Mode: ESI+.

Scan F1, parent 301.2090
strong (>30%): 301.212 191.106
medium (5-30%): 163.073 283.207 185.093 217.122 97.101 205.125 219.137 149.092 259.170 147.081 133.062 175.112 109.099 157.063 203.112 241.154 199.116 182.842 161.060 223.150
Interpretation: Small ions: 97.101 C7H13+. Formula: undetermined. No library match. Eluted at 6.6 min.

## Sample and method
Source: Rosmarinus officinalis
Mass spectrometer: Maxis II qTOF
Sample metadata: method: Maxis II qTOF; material: leaf; setting: plant zone 9
Project: Rosmarinus officinalis - Rosemary plant - 3D molecular cartography
Repository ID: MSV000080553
